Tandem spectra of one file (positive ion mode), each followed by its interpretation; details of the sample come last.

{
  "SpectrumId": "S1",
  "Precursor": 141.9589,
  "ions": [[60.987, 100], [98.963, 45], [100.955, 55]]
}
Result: Reads as inorganic or metal-containing ion. A better scan would help confirm this. Estimated probability 0.67. It comes off at 14.2 min. CE 15.

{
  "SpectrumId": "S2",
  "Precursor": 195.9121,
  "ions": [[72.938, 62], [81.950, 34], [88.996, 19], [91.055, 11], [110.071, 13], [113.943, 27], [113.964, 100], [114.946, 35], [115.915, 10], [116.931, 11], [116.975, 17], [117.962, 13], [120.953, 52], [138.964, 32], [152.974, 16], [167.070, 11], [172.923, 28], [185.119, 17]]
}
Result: Reads as inorganic or metal-containing ion. A better scan would help confirm this. Estimated probability 0.78. It comes off at 14.0 min. CE 15.

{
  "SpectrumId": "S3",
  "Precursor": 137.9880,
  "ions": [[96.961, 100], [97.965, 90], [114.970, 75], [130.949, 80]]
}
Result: Reads as inorganic or metal-containing ion. A better scan would help confirm this. Estimated probability 0.78. It comes off at 15.0 min. CE 15.

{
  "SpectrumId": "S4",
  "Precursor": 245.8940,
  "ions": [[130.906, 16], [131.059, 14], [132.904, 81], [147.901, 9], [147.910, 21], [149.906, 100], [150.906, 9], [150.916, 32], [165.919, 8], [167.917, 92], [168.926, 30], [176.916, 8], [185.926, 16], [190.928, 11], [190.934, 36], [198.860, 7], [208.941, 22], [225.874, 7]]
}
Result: Reads as inorganic or metal-containing ion. Estimated probability 0.80. It comes off at 14.3 min. CE 15.

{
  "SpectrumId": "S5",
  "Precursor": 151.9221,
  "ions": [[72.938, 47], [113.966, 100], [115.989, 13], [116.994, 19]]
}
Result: Reads as inorganic or metal-containing ion. A better scan would help confirm this. Estimated probability 0.76. It comes off at 14.9 min. CE 15.

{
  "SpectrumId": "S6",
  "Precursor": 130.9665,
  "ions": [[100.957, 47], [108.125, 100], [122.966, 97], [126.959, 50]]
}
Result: Reads as inorganic or metal-containing ion. A better scan would help confirm this. Estimated probability 0.76. It comes off at 14.1 min. CE 15.

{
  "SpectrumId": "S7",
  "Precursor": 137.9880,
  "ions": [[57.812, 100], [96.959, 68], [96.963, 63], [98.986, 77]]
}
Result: Reads as inorganic or metal-containing ion. A better scan would help confirm this. Estimated probability 0.77. It comes off at 14.7 min. CE 15.

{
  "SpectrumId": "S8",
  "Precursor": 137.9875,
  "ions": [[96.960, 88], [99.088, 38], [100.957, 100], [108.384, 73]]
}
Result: Reads as inorganic or metal-containing ion. A better scan would help confirm this. Estimated probability 0.78. It comes off at 14.8 min. CE 15.

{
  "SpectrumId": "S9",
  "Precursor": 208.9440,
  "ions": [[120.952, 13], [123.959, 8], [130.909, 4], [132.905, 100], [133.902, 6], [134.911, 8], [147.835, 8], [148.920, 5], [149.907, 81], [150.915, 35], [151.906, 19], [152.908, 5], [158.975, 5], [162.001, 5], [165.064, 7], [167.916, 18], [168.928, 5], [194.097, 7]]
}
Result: Reads as inorganic or metal-containing ion. Estimated probability 0.80. It comes off at 14.9 min. CE 15.

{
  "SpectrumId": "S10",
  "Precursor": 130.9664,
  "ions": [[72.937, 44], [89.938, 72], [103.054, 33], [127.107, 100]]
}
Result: Reads as inorganic or metal-containing ion. A better scan would help confirm this. Estimated probability 0.70. It comes off at 14.5 min. CE 15.

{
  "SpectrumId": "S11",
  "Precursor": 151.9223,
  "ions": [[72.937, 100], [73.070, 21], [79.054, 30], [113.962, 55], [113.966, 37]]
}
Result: Reads as inorganic or metal-containing ion. A better scan would help confirm this. Estimated probability 0.68. It comes off at 14.5 min. CE 15.

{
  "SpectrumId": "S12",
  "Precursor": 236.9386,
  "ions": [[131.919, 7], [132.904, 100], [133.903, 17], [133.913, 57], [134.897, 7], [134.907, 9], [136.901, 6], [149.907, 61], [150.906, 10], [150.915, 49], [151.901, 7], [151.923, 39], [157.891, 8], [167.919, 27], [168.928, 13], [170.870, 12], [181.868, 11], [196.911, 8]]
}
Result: Reads as inorganic or metal-containing ion. Estimated probability 0.80. It comes off at 14.1 min. CE 15.

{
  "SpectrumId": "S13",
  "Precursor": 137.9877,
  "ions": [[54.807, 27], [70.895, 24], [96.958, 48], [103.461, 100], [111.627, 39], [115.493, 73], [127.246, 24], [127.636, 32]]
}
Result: Reads as inorganic or metal-containing ion. Estimated probability 0.80. It comes off at 14.5 min. CE 15.

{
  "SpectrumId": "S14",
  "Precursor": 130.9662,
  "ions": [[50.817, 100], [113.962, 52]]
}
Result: Reads as inorganic or metal-containing ion. A better scan would help confirm this. Estimated probability 0.73. It comes off at 14.2 min. CE 15.

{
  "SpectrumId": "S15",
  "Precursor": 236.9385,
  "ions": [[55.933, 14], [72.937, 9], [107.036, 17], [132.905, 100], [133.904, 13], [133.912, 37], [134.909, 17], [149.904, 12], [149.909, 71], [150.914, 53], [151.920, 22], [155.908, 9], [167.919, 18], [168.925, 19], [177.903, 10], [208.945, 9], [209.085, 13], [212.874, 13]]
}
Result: Reads as inorganic or metal-containing ion. A better scan would help confirm this. Estimated probability 0.78. It comes off at 15.0 min. CE 15.

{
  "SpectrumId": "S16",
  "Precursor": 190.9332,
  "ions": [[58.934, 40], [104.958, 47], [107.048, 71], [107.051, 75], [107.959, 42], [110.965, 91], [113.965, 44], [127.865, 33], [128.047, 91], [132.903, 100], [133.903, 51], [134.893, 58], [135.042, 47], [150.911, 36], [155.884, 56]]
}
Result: Reads as inorganic or metal-containing ion. A better scan would help confirm this. Estimated probability 0.75. It comes off at 13.9 min. CE 15.

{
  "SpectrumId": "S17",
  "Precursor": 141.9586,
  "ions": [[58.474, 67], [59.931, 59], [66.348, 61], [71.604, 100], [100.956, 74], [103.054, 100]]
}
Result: Reads as inorganic or metal-containing ion. A better scan would help confirm this. Estimated probability 0.78. It comes off at 13.9 min. CE 15.

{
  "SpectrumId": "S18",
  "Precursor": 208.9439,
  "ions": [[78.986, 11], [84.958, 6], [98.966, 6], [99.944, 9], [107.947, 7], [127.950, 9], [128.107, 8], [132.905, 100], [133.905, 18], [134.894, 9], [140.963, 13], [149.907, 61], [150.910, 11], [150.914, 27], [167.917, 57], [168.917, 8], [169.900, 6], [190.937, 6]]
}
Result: Reads as inorganic or metal-containing ion. Estimated probability 0.80. It comes off at 14.2 min. CE 15.

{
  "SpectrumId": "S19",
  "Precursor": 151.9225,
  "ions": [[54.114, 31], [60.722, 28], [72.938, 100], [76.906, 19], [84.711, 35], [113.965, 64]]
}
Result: Reads as inorganic or metal-containing ion. A better scan would help confirm this. Estimated probability 0.78. It comes off at 14.8 min. CE 15.

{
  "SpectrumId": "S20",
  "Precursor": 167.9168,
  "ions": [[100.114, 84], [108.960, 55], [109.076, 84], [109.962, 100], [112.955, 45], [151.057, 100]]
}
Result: Reads as inorganic or metal-containing ion. A better scan would help confirm this. Estimated probability 0.78. It comes off at 14.6 min. CE 15.

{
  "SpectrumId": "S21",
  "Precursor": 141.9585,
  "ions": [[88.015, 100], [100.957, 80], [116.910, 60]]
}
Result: Reads as inorganic or metal-containing ion. A better scan would help confirm this. Estimated probability 0.76. It comes off at 14.0 min. CE 15.

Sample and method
MS platform: Waters SYNAPT G2-S
